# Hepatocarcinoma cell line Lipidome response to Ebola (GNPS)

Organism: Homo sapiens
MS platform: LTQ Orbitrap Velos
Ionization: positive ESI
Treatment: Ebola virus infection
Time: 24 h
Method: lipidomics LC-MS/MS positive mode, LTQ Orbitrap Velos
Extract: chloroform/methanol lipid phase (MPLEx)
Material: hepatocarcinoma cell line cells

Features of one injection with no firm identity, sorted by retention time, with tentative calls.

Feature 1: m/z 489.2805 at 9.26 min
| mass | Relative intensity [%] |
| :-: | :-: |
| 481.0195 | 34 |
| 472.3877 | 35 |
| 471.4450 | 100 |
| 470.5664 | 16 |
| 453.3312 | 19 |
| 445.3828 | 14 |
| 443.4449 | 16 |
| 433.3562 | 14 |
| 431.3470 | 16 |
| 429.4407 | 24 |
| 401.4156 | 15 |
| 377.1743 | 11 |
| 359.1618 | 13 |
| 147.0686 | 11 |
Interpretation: Tentative composition C26H42NaO7+. This scan alone may not settle the call. Much of the strong signal is not assigned to this ion.

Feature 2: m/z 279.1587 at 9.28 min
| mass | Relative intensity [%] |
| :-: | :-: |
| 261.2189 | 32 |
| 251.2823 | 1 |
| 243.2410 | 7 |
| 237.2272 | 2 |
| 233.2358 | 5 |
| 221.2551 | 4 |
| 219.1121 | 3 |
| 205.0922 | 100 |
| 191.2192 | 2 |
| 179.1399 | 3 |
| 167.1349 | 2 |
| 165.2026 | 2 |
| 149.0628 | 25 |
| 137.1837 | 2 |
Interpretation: The ion is C16H23O4+. This scan alone may not settle the call. Much of the strong signal is not assigned to this ion.

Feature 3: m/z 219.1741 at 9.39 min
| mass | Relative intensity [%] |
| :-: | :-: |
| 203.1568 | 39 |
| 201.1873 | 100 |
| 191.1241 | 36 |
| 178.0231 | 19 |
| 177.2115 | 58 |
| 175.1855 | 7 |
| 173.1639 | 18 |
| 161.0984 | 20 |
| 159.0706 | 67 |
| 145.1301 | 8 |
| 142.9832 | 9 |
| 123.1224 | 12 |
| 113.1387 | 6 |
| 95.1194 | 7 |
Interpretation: Tentative composition C15H23O+. This scan alone may not settle the call. Much of the strong signal is not assigned to this ion.

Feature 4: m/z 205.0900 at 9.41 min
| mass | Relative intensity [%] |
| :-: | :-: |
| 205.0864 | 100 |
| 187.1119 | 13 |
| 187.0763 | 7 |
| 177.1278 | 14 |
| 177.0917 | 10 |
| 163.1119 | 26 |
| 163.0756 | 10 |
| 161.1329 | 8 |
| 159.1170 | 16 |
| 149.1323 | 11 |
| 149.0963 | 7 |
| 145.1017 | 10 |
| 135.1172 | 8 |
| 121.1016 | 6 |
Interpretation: Not annotated.

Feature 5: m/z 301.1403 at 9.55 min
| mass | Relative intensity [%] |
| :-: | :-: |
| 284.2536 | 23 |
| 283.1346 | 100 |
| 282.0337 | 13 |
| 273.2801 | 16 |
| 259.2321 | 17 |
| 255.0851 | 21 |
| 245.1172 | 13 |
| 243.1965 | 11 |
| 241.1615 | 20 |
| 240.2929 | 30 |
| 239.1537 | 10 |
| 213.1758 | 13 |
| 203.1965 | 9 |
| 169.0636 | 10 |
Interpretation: Tentative composition C16H22NaO4+. This scan alone may not settle the call. Much of the strong signal is not assigned to this ion.

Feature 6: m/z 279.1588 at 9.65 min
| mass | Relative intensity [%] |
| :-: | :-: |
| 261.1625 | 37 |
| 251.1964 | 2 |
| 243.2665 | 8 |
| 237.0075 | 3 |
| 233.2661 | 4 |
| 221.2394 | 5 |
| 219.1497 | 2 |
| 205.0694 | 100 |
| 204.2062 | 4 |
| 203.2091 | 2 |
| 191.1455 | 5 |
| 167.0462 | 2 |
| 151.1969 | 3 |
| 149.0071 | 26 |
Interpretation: The ion is C16H23O4+. This scan alone may not settle the call. Much of the strong signal is not assigned to this ion.

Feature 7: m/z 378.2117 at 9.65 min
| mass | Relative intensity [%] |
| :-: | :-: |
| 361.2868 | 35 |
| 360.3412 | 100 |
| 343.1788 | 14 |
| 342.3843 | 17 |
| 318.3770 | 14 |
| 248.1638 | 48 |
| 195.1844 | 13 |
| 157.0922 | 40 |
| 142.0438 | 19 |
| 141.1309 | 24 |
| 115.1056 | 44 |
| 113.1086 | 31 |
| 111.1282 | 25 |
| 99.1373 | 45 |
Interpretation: No confident match or formula.

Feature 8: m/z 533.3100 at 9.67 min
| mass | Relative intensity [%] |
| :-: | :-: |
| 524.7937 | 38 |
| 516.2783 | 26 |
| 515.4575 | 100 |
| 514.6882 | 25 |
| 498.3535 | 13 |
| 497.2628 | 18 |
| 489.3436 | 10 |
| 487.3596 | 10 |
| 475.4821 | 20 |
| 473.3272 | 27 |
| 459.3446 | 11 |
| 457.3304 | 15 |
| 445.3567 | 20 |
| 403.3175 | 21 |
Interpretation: Tentative composition C30H45O8+. This scan alone may not settle the call. Much of the strong signal is not assigned to this ion.

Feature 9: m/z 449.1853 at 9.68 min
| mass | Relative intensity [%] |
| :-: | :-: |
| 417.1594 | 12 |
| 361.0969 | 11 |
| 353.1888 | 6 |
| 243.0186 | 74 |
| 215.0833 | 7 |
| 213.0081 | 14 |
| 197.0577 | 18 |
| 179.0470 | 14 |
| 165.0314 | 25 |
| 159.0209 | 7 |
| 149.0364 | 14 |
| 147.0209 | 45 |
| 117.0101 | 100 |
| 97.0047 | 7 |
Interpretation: Tentative composition C20H35O7P2+.
Peak formulas, by exact mass: 97.0047: CH6O3P+ | 147.0209: C5H8O3P+ | 149.0364: C5H10O3P+ | 159.0209: C6H8O3P+ | 165.0314: C5H10O4P+ | 179.0470: C6H12O4P+ | 213.0081: C5H11O5P2+ | 215.0833: C10H16O3P+ | 243.0186: C6H13O6P2+ | 353.1888: C19H30O4P+ | 361.0969: C15H23O6P2+ | 417.1594: C19H31O6P2+

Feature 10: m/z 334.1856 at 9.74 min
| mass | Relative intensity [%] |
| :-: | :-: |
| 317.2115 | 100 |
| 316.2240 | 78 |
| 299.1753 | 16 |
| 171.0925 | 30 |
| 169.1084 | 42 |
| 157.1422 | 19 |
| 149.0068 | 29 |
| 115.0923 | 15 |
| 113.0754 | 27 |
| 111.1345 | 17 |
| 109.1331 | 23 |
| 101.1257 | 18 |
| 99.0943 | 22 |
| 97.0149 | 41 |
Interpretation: Fragments with one fitting formula: 169.1084 C7H13N4O+.

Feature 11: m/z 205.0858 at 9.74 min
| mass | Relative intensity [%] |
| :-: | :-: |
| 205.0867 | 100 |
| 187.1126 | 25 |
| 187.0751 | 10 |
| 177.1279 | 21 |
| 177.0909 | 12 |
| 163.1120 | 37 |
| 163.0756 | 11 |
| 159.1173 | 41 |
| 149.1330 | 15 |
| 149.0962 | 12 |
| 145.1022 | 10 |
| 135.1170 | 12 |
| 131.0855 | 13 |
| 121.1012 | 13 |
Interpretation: Tentative composition C12H13O3+. This scan alone may not settle the call.

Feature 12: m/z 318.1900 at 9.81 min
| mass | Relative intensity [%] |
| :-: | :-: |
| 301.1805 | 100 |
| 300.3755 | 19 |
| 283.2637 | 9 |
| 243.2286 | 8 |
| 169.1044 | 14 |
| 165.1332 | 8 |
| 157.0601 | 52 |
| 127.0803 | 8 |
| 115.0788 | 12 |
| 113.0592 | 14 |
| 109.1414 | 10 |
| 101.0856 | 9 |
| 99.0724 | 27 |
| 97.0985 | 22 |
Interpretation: The ion is C15H28NO6+. This scan alone may not settle the call. Much of the strong signal is not assigned to this ion.

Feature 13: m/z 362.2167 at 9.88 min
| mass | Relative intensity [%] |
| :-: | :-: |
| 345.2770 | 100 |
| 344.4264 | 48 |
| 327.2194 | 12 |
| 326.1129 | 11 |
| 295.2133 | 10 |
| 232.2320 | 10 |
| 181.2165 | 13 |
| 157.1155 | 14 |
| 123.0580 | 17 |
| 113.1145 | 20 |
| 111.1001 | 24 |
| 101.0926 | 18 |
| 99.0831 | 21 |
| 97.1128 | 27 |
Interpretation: The ion is C17H32NO7+. This scan alone may not settle the call. Much of the strong signal is not assigned to this ion.

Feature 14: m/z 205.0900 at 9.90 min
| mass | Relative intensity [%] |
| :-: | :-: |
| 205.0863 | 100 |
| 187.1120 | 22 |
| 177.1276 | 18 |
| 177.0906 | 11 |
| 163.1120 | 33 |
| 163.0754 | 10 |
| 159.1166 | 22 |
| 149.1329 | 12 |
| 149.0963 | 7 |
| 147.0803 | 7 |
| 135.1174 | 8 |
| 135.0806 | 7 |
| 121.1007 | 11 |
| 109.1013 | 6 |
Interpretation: Fragments with one fitting formula: 159.1166 C12H15+, 109.1013 C8H13+.

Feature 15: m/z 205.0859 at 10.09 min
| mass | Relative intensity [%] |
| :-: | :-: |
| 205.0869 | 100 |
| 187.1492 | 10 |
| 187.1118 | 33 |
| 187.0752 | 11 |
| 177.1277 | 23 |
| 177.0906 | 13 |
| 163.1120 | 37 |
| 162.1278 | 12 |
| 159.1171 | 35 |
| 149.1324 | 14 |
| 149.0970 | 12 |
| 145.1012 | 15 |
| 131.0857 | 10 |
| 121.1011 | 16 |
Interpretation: Tentative composition C12H13O3+. This scan alone may not settle the call.

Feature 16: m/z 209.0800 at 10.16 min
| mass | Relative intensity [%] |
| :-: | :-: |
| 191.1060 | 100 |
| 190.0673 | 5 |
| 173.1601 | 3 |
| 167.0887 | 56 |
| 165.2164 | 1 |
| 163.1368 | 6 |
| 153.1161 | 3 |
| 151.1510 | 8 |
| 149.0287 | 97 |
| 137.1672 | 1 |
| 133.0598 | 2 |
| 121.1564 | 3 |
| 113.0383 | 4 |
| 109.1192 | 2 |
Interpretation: Tentative composition C11H13O4+. This scan alone may not settle the call. Much of the strong signal is not assigned to this ion.

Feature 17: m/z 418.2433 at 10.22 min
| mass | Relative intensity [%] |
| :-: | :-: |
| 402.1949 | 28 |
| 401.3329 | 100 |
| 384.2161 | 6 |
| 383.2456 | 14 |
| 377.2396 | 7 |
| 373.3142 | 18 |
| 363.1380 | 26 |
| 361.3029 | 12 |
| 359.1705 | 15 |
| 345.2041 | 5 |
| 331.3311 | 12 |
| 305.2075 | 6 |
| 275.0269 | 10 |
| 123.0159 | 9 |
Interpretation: Tentative composition C20H36NO8+. This scan alone may not settle the call. Much of the strong signal is not assigned to this ion.

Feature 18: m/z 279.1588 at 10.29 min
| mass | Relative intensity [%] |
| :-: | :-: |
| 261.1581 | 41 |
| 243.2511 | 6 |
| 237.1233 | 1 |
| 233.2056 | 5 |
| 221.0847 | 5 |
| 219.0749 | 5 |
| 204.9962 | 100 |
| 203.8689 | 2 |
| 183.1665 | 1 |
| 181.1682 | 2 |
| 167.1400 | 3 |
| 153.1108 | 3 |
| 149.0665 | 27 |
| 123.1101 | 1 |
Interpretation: The ion is C16H23O4+. This scan alone may not settle the call. Much of the strong signal is not assigned to this ion.

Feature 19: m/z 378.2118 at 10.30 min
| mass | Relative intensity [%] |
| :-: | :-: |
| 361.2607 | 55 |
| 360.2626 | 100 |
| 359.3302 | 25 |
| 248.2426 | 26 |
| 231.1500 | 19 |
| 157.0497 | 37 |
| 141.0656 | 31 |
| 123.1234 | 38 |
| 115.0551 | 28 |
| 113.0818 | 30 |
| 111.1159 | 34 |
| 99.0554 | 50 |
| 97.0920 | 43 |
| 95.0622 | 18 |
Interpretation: Fragments with one fitting formula: 157.0497 C7H9O4+, 141.0656 C6H9N2O2+, 113.0818 C4H9N4+, 99.0554 C4H7N2O+.

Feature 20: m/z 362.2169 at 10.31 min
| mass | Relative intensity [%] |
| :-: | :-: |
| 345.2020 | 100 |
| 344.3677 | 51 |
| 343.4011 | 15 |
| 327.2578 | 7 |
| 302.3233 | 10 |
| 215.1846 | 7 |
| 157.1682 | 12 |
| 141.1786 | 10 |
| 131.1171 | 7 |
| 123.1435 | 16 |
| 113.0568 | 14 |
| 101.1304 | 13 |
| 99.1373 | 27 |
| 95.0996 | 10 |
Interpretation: The ion is C17H32NO7+. This scan alone may not settle the call. Much of the strong signal is not assigned to this ion.

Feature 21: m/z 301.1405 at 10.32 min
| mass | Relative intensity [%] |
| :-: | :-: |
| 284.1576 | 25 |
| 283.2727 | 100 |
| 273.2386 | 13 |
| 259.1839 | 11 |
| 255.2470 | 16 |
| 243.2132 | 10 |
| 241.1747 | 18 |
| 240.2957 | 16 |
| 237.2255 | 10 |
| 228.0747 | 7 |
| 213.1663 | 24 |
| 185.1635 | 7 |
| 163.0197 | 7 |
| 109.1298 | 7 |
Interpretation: Tentative composition C16H22NaO4+. This scan alone may not settle the call. Much of the strong signal is not assigned to this ion.

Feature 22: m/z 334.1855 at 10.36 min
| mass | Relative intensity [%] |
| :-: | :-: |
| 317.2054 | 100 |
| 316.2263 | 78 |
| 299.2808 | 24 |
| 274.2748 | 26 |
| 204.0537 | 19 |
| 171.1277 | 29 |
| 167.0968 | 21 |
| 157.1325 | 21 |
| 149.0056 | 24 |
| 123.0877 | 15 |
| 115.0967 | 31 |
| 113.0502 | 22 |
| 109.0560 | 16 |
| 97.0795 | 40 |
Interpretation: The ion is C15H28NO7+. This scan alone may not settle the call. Much of the strong signal is not assigned to this ion.

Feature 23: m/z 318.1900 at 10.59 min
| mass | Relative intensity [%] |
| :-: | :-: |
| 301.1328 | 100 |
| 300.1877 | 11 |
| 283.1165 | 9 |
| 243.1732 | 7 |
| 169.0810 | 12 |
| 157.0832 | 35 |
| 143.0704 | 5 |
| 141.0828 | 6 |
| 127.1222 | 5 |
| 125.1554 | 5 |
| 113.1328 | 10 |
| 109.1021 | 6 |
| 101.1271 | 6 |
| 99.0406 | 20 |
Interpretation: The ion is C15H28NO6+. This scan alone may not settle the call. Much of the strong signal is not assigned to this ion.

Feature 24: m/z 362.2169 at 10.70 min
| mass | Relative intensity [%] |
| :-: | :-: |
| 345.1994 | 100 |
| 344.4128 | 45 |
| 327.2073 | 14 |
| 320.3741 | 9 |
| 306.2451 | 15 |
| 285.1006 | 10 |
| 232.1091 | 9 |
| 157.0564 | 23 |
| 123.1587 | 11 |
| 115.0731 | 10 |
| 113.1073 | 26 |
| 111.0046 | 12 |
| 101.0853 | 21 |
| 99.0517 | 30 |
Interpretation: The ion is C17H32NO7+. This scan alone may not settle the call. Much of the strong signal is not assigned to this ion.

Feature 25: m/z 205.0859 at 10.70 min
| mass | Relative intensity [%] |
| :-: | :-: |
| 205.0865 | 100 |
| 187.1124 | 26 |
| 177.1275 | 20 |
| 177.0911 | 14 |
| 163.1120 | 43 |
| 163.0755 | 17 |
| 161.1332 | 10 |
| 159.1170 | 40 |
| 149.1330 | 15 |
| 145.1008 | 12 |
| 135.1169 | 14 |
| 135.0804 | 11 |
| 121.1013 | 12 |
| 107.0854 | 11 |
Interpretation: Tentative composition C12H13O3+. This scan alone may not settle the call.

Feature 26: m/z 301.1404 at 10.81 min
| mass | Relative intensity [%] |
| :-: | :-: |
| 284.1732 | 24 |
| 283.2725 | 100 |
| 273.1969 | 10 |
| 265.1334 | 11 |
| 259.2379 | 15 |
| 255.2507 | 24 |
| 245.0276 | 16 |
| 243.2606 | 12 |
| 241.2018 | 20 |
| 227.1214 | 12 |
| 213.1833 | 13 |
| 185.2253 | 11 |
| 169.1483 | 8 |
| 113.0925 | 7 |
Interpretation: Tentative composition C16H22NaO4+. This scan alone may not settle the call. Much of the strong signal is not assigned to this ion.

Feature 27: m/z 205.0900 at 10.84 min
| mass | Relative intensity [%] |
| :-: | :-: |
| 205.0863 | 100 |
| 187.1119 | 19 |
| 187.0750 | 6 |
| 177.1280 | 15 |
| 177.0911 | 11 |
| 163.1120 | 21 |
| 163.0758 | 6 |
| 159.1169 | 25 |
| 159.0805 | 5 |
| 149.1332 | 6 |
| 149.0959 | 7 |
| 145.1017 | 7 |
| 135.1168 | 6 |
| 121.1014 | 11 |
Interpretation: No confident match or formula.

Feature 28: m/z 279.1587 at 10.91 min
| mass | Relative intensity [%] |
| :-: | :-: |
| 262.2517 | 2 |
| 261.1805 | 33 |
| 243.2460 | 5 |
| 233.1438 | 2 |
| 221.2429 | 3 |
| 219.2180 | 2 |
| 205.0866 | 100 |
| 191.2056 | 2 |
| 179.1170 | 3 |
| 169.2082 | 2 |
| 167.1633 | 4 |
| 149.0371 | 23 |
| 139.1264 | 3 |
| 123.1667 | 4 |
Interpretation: Tentative composition C16H23O4+.
Peak formulas, by exact mass: 205.0866: C12H13O3+

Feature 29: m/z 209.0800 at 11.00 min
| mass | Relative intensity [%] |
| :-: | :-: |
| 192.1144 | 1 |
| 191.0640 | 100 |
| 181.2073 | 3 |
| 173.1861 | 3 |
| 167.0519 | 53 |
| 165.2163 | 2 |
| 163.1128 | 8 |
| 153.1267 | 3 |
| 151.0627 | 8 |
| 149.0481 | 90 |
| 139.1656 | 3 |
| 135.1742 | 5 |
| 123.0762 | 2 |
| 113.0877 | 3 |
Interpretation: Reads as siloxane background ion. This scan alone may not settle the call.
